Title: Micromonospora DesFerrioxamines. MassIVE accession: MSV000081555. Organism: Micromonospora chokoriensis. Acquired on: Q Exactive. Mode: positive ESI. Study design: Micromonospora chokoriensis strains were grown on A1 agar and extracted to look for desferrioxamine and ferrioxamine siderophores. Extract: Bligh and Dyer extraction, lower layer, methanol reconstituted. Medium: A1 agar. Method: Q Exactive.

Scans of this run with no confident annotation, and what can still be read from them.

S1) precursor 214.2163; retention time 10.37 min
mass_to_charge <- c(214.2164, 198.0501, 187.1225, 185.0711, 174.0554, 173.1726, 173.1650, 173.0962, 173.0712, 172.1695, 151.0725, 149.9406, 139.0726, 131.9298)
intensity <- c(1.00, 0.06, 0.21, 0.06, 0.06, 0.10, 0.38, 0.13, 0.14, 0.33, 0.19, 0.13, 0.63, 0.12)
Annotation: Losses from the precursor: C3H6 to 172.1695. Ion formula probably C13H28NO+. The call may need more than this one scan.

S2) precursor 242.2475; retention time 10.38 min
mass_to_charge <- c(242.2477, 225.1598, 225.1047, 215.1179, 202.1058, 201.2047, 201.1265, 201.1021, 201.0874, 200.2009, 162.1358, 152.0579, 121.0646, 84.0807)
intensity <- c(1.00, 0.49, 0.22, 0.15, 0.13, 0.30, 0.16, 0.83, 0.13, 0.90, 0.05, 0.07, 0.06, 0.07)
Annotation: Losses from the precursor: C3H6 to 200.2009. Main product ions: 200.2009 C12H26NO+, 84.0807 C5H10N+. Ion formula probably C15H32NO+.

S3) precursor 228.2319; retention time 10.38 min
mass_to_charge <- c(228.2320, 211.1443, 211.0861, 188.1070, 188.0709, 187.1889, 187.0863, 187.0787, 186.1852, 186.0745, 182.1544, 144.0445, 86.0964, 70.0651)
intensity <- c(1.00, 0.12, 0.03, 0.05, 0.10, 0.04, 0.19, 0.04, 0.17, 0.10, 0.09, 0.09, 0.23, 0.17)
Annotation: Losses from the precursor: C3H6 to 186.1852. Ion C14H30NO+, likely [M+H]+ of C14H29NO; structure open.

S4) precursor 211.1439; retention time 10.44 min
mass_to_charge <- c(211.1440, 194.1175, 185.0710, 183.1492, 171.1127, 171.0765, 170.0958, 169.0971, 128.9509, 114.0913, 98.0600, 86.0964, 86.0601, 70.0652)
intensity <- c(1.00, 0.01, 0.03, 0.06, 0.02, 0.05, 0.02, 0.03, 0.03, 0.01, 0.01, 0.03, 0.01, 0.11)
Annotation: Losses from the precursor: CO to 183.1492, C3H6 to 169.0971. Main product ions: 183.1492 C10H19N2O+, 171.1127 C8H15N2O2+, 169.0971 C8H13N2O2+, 86.0964 C5H12N+, 86.0601 C4H8NO+, 70.0652 C4H8N+. Tentatively Cyclo(proline-leucine), CC(C)CC1NC(=O)C2CCCN2C1=O or a related isomer (C11H18N2O2, [M+H]+). Estimated probability 0.58.
Candidates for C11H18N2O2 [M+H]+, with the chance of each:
- 0.34 Cyclo(proline-leucine), CC(C)CC1NC(=O)C2CCCN2C1=O
- 0.66 something else

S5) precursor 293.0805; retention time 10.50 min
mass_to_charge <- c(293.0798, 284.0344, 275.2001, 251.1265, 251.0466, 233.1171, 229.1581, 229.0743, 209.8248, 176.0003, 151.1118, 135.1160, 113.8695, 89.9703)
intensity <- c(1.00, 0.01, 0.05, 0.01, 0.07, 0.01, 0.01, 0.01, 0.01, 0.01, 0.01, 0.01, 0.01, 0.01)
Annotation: Low-mass fragments fit 151.1118 C10H15O+. No confident formula. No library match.

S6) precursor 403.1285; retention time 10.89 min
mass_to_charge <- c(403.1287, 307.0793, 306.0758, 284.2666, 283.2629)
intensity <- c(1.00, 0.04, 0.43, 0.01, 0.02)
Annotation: Formula candidates: C23H19N2O5+ (65% of fragment height). Top candidate: [M+H]+ of C23H18N2O5. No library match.

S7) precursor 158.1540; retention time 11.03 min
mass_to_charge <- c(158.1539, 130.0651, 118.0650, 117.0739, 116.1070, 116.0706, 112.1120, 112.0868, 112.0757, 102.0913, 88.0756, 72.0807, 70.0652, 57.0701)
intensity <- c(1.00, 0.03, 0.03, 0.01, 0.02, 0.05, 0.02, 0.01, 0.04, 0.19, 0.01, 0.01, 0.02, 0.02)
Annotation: Losses from the precursor: C3H6 to 116.1070, C2H6O to 112.1120, C4H8 to 102.0913. Assigned ions: 112.1120 C7H14N+, 102.0913 C5H12NO+. Ion C9H20NO+, likely [M+H]+ of C9H19NO; structure open. Estimated probability 0.70.

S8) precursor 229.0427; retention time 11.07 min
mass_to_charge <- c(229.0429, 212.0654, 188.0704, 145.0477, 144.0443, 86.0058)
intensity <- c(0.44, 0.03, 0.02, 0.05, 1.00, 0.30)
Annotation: Fragments: 144.0443 C9H6NO+, 86.0058 C3H4NS+. Likely Indothiazinone, O=C(c1nccs1)c1c[nH]c2ccccc12 (C12H8N2OS, [M+H]+). Estimated probability 0.80.
Candidates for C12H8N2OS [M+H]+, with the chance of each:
- 0.80 Indothiazinone, O=C(c1nccs1)c1c[nH]c2ccccc12
- 0.20 something else

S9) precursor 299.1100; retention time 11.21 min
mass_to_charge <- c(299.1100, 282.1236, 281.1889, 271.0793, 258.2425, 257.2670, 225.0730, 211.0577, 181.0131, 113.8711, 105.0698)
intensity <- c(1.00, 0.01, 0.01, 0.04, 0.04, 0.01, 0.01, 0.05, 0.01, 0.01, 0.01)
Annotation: Losses from the precursor: C2H4 to 271.0793. Peaks explained: 271.0793 C10H16NaO7+, 225.0730 C9H14NaO5+, 211.0577 C8H12NaO5+. [M+Na]+ of C12H20O7; best candidate, uncertain: Triethyl citrate, CCOC(=O)CC(O)(CC(=O)OCC)C(=O)OCC. Estimated probability 0.62.
Candidates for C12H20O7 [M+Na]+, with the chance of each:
- 0.62 Triethyl citrate, CCOC(=O)CC(O)(CC(=O)OCC)C(=O)OCC
- 0.38 something else

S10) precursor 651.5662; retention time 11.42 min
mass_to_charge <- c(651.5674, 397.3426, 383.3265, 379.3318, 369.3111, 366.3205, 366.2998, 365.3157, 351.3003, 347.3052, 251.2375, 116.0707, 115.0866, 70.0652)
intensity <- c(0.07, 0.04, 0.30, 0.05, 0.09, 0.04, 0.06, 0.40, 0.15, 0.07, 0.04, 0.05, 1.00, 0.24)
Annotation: Formula candidates: C39H75N2O5+ (90% of fragment height). If C39H75N2O5+: fragment formulas: 383.3265 C22H43N2O3+, 365.3157 C22H41N2O2+, 115.0866 C5H11N2O+. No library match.

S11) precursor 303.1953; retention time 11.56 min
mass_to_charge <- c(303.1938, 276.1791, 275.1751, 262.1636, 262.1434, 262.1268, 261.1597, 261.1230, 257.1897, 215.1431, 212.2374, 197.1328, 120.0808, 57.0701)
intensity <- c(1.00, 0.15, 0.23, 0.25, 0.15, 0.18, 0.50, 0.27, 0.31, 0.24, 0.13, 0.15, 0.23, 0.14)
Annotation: Losses from the precursor: CH2O2 to 257.1897. Low-mass fragments fit 57.0701 C4H9+. No confident formula. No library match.

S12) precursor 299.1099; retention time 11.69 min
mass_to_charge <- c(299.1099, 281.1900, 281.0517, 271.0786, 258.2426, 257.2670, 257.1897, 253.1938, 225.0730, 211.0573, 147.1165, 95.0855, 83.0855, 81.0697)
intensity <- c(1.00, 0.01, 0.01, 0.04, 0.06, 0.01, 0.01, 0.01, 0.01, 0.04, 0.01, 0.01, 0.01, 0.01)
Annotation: Losses from the precursor: C2H4 to 271.0786. Fragment formulas: 271.0786 C10H16NaO7+, 211.0573 C8H12NaO5+, 83.0855 C6H11+. Ion formula probably C12H20NaO7+.

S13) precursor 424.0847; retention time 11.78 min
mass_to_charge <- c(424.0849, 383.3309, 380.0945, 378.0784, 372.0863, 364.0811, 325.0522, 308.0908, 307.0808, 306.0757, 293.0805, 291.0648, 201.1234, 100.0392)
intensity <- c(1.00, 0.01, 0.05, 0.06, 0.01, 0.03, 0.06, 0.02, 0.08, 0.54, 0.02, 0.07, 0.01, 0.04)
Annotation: Reads as iron adduct ion (FeC15H28O8S+). Estimated probability 0.55.

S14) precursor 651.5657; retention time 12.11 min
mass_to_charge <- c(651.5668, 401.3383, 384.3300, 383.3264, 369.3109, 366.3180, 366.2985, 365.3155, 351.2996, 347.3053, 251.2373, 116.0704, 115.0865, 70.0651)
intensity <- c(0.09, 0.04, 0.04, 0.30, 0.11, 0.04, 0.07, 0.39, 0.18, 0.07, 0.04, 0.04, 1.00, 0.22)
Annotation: Formula candidates: C39H75N2O5+ (89% of fragment height). If C39H75N2O5+: peaks explained: 383.3264 C22H43N2O3+, 365.3155 C22H41N2O2+, 115.0865 C5H11N2O+, 70.0651 C4H8N+. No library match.

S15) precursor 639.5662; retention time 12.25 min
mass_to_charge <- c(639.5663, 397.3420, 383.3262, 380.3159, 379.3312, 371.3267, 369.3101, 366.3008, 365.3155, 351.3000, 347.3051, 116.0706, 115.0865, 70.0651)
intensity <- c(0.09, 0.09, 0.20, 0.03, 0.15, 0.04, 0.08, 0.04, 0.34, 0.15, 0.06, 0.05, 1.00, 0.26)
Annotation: Tentatively CCCCCCCCCCCCCC(=O)OC(CCCCCCCCCC)CCCCCCCC(=O)NC(CCCN)C(=O)O or a related isomer (C38H74N2O5, [M+H]+). Estimated probability 0.52.

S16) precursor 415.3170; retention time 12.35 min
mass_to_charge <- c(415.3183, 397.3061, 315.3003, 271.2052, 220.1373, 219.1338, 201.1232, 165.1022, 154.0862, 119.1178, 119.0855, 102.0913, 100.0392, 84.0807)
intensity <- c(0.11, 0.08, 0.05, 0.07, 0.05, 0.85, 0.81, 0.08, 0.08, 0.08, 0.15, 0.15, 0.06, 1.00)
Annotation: Main product ions: 219.1338 C9H19N2O4+, 84.0807 C5H10N+. Ion formula probably C22H43N2O5+. Estimated probability 0.73.

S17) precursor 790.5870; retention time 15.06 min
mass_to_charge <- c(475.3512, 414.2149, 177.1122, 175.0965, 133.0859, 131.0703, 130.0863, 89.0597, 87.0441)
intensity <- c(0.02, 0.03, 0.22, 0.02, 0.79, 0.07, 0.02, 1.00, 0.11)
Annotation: Assigned ions: 177.1122 C8H17O4+, 133.0859 C6H13O3+, 89.0597 C4H9O2+, 87.0441 C4H7O2+. Ion formula probably C39H84NO14+. Estimated probability 0.58.
Candidates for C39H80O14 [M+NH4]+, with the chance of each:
- 0.47 CCCCCCCCCCCCCOCCOCCOCCOCCOCCOCCOCCOCCOCCOCCOCCOCCOCCO
- 0.53 something else

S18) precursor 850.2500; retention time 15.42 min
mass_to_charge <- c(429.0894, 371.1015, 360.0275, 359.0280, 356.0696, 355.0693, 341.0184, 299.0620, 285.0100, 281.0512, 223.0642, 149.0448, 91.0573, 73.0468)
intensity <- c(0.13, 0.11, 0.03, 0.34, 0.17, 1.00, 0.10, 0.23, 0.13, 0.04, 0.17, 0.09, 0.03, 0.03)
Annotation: Likely siloxane background ion. Estimated probability 0.95.

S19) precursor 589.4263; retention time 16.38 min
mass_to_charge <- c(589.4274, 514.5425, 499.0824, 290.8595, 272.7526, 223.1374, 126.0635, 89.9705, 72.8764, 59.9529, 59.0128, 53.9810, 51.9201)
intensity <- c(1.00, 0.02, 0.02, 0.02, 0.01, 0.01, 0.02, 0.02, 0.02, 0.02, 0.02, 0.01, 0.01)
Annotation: Ion formula probably C30H62NaO9+. Another ion of the same compound would help confirm this.

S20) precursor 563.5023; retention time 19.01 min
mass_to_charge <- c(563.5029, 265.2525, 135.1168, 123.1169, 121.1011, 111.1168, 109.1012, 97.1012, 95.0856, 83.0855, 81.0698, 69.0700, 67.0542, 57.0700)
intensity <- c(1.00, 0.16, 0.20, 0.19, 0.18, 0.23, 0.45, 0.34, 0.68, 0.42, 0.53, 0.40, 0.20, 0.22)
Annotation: Assigned ions: 109.1012 C8H13+, 97.1012 C7H13+, 95.0856 C7H11+, 83.0855 C6H11+, 81.0698 C6H9+, 69.0700 C5H9+. Ion C36H67O4+, likely [M+H-H2O]+ of C36H68O5; structure open. Estimated probability 0.87.

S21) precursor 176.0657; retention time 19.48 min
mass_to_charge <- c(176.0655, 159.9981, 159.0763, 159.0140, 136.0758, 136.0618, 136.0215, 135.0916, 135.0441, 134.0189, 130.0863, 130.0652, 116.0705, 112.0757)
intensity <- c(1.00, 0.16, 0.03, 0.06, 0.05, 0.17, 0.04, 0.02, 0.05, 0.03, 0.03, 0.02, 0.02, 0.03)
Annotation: Losses from the precursor: C3H6 to 134.0189. No confident formula. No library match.

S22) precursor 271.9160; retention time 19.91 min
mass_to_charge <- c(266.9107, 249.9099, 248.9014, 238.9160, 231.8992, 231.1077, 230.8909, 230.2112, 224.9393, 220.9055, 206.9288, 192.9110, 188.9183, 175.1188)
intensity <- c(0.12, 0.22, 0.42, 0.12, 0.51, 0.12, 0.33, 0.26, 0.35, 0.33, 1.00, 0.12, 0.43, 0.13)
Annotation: Likely inorganic or metal-containing ion. Estimated probability 0.65.
